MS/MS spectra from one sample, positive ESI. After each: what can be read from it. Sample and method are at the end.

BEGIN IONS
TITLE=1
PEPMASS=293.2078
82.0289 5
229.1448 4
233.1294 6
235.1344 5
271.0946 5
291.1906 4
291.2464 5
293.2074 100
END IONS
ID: Tentative composition C18H29O3+. A better scan would help confirm this. Retention time: 351 s.

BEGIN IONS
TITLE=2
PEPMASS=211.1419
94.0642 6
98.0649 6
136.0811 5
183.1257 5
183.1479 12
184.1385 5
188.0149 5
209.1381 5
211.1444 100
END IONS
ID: Losses from the precursor: CO to 183.1479. Tentative composition C11H19N2O2+. A better scan would help confirm this. Retention time: 345 s.

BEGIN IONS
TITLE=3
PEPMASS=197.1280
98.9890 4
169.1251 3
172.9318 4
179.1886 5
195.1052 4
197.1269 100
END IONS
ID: Tentative composition C10H17N2O2+. A better scan would help confirm this. Retention time: 328 s.

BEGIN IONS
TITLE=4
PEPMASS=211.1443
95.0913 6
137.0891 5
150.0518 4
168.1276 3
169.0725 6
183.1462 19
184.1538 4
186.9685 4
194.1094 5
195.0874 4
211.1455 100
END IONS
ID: Ion formula C11H19N2O2+; adduct and structure open. A better scan would help confirm this. Retention time: 318 s.

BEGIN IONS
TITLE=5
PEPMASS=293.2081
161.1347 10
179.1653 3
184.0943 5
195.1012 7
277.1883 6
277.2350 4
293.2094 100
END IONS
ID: Tentative composition C18H29O3+. A better scan would help confirm this. Retention time: 356 s.

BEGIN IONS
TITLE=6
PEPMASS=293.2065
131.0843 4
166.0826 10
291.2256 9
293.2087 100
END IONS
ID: Tentative composition C18H29O3+. A better scan would help confirm this. Retention time: 362 s.

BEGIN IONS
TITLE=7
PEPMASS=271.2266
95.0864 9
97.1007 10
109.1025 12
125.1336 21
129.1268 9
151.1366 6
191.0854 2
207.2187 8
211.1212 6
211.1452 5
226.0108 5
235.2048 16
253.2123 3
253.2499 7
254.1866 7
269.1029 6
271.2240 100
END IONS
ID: Losses from the precursor: 2 H2O to 235.2048. Tentative composition C16H31O3+. Estimated probability 0.79. Retention time: 352 s.
Candidates for C16H30O3 [M+H]+, with the chance of each: Malyngolide, CCCCCCCCCC1(CO)CCC(C)C(=O)O1 11%; 9-Oxohexadecanoic acid, CCCCCCCC(=O)CCCCCCCC(=O)O 4%; 5,5-dihexyl-3-hydroxyoxolan-2-one, CCCCCCC1(CCCCCC)CC(O)C(=O)O1 3%; other 82%

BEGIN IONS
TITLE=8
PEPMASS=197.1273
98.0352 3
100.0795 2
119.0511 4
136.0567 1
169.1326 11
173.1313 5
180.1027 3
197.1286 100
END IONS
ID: Losses from the precursor: NH3 to 180.1027, CO to 169.1326. Tentative composition C10H17N2O2+. Estimated probability 0.74. Retention time: 331 s.

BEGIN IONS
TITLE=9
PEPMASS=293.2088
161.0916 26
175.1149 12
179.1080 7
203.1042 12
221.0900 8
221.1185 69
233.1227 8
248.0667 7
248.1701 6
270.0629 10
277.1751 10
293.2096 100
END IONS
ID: Tentative composition C18H29O3+. A better scan would help confirm this. Retention time: 359 s.

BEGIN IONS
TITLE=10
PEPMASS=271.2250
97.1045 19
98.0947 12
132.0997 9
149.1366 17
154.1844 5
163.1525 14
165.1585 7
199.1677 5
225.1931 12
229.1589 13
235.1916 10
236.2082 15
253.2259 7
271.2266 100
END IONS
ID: Tentative composition C16H31O3+. A better scan would help confirm this. Retention time: 357 s.

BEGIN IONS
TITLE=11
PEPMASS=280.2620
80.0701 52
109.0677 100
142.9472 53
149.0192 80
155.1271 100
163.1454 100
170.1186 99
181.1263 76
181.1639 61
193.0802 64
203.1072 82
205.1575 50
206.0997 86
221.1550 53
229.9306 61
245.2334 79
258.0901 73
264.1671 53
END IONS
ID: Tentative composition C18H34NO+. A better scan would help confirm this. Some main peaks are unassigned, so the spectrum may be mixed. Retention time: 336 s.

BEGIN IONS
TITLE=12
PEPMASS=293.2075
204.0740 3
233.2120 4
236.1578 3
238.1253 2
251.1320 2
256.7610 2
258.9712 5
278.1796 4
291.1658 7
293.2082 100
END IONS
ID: Tentative composition C18H29O3+. A better scan would help confirm this. Retention time: 364 s.

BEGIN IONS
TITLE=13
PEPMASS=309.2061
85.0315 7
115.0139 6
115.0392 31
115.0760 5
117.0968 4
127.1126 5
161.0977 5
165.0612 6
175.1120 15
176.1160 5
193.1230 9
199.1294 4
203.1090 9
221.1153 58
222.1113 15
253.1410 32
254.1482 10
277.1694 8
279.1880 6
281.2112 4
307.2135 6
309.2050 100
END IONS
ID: Tentative composition C18H29O4+. A better scan would help confirm this. Estimated probability 0.77. Retention time: 355 s.

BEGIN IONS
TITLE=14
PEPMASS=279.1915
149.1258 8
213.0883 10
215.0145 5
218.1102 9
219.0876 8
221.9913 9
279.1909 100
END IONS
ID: Tentative composition C20H24N+. What was isolated is the M+1 isotope of that ion. Retention time: 331 s.

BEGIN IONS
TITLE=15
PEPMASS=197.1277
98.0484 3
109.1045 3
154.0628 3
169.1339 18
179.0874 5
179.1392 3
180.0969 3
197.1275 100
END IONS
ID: Losses from the precursor: CO to 169.1339. Tentative composition C10H17N2O2+. Estimated probability 0.68. Retention time: 326 s.
Candidates for C10H16N2O2 [M+H]+, with the chance of each: O=C1NNC(=O)C2CCCCCCC12 10%; 2-amino-5-cyclobutyl-5-propyl-1,3-oxazol-4-one, CCCC1(C2CCC2)OC(N)=NC1=O 3%; other 87%

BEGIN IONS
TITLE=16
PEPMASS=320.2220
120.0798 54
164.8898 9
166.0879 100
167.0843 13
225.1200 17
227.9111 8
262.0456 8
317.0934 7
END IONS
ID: [M+H]+ of C19H29NO3, probably Phe-C10:0, CCCCCCCCCC(=O)NC(Cc1ccccc1)C(=O)O. Class: Carboxylic acids and derivatives. Estimated probability 0.75. Retention time: 345 s.
Candidates for C19H29NO3 [M+H]+, with the chance of each: Phe-C10:0, CCCCCCCCCC(=O)NC(Cc1ccccc1)C(=O)O 75%; other 25%

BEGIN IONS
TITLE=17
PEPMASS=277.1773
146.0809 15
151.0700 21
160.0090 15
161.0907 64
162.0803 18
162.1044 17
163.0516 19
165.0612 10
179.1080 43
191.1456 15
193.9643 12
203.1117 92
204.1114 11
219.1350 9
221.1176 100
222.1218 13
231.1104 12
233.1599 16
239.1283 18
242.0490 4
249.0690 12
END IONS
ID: Ion formula C17H25O3+; adduct and structure open. A better scan would help confirm this. Some main peaks are unassigned, so the spectrum may be mixed. Retention time: 359 s.

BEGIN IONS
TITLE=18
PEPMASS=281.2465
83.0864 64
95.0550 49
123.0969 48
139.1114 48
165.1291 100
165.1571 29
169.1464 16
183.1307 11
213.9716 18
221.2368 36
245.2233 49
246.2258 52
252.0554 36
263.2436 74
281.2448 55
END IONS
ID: Tentative composition C18H33O2+. A better scan would help confirm this. Retention time: 366 s.

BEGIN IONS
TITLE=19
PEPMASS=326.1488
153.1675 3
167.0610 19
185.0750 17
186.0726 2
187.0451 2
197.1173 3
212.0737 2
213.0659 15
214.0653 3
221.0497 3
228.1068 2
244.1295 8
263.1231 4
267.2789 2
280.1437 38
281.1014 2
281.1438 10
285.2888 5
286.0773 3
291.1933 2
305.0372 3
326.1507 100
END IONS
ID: Losses from the precursor: CH2O2 to 280.1437. Likely formula C18H19N3O3 ([M+H]+, ion C18H20N3O3+). A better scan would help confirm this. Estimated probability 0.77. Retention time: 319 s.

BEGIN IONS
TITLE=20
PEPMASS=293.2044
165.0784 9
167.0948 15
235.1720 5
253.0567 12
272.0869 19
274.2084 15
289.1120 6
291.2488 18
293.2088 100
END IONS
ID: Tentative composition C16H30NaO3+. Another ion of the same compound would help confirm this. Retention time: 363 s.

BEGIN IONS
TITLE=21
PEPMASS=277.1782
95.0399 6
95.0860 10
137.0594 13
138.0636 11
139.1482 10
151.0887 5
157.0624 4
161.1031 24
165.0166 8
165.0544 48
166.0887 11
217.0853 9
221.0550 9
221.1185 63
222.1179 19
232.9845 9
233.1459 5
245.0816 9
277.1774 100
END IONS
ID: Tentative composition C17H25O3+. A better scan would help confirm this. Estimated probability 0.81. Retention time: 345 s.

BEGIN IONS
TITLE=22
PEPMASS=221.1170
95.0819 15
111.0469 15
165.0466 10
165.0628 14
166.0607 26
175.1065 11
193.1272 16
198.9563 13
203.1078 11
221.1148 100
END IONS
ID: Losses from the precursor: H2O to 203.1078. Tentative composition C13H17O3+. Retention time: 360 s.

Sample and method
Species: Staphylococcus epidermidis
Mass spectrometer: maXis
Sample: material: bacterial culture supernatant extract; extract: methanol; medium: Tryptic Soy Broth; setting: healthy human skin isolate
Data set: Staphylococcus healthy skin isolates
